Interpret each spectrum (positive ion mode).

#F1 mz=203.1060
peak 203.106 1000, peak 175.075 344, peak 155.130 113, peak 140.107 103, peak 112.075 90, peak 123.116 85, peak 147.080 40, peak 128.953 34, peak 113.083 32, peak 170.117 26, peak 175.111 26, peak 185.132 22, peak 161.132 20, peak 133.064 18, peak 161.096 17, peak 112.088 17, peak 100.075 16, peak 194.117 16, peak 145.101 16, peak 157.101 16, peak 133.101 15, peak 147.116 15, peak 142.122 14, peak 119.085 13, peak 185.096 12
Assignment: Precursor loses C2H4 to 175.075. Ion formula probably C13H15O2+. This spectrum alone may not be enough to confirm it. Retention 6.8 min.

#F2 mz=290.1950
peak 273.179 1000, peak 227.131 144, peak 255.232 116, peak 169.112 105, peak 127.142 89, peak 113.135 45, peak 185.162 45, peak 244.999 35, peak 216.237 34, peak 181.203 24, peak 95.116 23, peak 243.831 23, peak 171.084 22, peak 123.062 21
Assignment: Ion formula probably C14H28NO5+. A better scan would help confirm this. Much of the strong signal is not assigned to this ion. Retention 5.1 min.

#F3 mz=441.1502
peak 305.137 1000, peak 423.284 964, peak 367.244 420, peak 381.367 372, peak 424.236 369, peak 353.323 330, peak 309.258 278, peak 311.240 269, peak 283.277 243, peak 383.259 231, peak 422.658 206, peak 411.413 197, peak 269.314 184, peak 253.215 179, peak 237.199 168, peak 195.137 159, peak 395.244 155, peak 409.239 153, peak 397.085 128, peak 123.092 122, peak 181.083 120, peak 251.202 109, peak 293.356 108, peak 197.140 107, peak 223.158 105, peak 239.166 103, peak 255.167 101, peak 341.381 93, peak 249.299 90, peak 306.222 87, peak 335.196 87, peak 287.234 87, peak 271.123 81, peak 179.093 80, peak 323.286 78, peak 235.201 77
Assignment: Ion formula probably C22H26NaO8+. Much of the strong signal is not assigned to this ion. Retention 5.9 min.

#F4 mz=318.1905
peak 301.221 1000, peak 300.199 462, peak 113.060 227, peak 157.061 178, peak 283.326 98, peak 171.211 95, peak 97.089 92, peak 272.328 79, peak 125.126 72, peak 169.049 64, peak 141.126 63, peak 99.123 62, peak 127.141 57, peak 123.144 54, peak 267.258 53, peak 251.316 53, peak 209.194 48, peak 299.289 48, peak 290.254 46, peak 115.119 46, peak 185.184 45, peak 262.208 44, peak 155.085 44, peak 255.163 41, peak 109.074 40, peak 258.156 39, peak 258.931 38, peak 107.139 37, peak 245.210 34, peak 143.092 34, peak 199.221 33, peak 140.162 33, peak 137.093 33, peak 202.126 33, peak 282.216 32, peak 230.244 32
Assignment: By mass alone: 113.060 C6H9O2+. Retention 6.6 min.

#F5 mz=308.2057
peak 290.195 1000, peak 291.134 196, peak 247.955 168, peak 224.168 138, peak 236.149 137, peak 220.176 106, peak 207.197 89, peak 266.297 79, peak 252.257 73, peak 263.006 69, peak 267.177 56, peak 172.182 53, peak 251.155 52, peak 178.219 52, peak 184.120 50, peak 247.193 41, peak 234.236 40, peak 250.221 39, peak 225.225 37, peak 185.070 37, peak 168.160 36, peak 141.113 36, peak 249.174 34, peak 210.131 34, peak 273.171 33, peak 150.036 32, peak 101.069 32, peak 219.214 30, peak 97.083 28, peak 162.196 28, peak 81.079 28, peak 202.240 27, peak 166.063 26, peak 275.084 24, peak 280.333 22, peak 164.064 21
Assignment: Precursor loses H2O to 290.195. Ranked ion formulas (unconfirmed): C14H30NO6+ (score 0.47, explains 26%). Retention 5.8 min.

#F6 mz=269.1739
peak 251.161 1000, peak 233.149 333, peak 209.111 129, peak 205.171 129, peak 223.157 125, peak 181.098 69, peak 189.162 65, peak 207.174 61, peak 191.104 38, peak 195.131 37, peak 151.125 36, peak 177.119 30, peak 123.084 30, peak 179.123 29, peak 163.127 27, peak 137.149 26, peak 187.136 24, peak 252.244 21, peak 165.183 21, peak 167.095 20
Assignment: Ion formula probably C15H25O4+. Retention 5.3 min.

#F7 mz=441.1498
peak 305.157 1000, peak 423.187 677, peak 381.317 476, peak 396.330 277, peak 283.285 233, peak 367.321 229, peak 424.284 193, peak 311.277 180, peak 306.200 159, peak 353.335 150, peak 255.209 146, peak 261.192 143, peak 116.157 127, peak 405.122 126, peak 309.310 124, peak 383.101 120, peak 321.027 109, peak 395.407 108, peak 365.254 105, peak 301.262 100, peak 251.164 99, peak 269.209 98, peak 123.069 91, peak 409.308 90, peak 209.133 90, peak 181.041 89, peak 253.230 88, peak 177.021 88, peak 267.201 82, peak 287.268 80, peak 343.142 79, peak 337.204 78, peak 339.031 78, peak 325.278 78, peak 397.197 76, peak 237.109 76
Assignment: The ion is C22H26NaO8+. A better scan would help confirm this. Much of the strong signal is not assigned to this ion. Retention 7.0 min.

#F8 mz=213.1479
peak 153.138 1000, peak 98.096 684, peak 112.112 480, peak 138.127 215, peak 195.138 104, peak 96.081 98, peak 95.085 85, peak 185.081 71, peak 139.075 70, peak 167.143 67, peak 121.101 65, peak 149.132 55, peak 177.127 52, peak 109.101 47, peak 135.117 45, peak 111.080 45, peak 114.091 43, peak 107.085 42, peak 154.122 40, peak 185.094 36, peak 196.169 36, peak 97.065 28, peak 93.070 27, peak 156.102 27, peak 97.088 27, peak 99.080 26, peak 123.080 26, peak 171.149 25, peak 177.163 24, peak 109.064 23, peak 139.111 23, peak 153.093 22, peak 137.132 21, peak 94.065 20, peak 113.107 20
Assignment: Precursor loses H2O to 195.138. Likely formula C12H20O3 ([M+H]+, ion C12H21O3+). Much of the strong signal is not assigned to this ion. Retention 6.1 min.

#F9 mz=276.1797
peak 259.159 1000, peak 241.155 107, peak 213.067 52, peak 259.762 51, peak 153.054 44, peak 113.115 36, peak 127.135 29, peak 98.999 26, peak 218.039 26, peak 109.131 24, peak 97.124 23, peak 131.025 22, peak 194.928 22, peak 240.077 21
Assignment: Ion formula probably C13H26NO5+. This ion alone may not settle the call. Much of the strong signal is not assigned to this ion. Retention 5.3 min.

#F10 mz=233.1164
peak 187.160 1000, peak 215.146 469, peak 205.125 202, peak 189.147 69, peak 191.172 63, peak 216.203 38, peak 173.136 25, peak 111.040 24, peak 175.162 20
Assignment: The ion is C14H17O3+. A better scan would help confirm this. Much of the strong signal is not assigned to this ion. Retention 6.0 min.

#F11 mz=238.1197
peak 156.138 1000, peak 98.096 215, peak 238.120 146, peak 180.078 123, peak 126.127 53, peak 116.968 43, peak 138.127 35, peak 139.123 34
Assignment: By mass alone: 156.138 C9H18NO+, 126.127 C8H16N+, 98.096 C6H12N+. Ranked ion formulas (unconfirmed): C9H21NO4P+ (score 0.18, explains 76%). Retention 5.2 min.

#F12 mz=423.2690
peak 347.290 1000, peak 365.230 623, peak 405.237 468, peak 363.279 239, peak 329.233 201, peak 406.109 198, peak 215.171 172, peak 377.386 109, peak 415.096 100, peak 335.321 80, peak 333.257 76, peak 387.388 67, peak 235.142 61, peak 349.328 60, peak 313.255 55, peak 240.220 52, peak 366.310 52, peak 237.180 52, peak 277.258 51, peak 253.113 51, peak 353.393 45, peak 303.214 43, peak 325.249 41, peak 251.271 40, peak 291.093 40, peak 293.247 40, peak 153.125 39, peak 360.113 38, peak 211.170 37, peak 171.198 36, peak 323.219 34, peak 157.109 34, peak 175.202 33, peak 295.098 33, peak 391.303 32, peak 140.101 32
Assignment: Ion formula probably C22H40NaO6+. Retention 5.2 min.

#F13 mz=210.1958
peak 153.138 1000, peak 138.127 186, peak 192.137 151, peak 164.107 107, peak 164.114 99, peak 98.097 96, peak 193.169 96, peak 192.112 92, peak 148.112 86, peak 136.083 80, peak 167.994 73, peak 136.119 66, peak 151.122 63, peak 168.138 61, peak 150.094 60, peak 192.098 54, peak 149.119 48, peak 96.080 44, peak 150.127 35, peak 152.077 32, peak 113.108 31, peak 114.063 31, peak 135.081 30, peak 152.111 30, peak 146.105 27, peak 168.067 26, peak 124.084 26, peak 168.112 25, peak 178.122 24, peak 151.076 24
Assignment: Ion formula probably C12H24N3+. This spectrum alone may not be enough to confirm it. Retention 5.0 min.

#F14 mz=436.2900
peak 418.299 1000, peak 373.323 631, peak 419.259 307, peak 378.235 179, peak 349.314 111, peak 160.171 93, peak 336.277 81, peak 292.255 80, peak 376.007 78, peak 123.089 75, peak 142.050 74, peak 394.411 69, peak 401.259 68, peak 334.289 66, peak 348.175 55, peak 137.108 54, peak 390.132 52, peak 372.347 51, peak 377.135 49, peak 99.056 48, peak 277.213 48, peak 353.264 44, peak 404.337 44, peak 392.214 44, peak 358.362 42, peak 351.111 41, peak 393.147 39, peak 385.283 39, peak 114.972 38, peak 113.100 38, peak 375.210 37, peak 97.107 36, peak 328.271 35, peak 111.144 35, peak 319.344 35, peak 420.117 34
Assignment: By mass alone: 142.050 C6H8NO3+, 137.108 C8H13N2+. Retention 6.7 min.

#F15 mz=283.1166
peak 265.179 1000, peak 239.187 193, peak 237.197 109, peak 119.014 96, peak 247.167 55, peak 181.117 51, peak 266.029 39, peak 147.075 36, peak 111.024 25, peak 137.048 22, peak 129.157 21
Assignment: Ion formula probably C14H19O6+. A better scan would help confirm this. Much of the strong signal is not assigned to this ion. Retention 6.8 min.

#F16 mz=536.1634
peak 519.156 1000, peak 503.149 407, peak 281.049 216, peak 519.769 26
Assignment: Likely siloxane background ion. A better scan would help confirm this. Retention 6.6 min.

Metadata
Source: Homo sapiens
MS platform: LTQ Orbitrap Velos
Study design: Primary human airway epithelial cells were infected with icMERS-CoV or mock-infected and collected over a time course (0 to 48 h) for lipidomics. The design allows comparison of infected versus mock cells at matched time points.
Treatment: mock infection
Material: primary human airway epithelial cells
Extract: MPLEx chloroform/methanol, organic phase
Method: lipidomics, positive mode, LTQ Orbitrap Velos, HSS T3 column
Time: 12 h
Title: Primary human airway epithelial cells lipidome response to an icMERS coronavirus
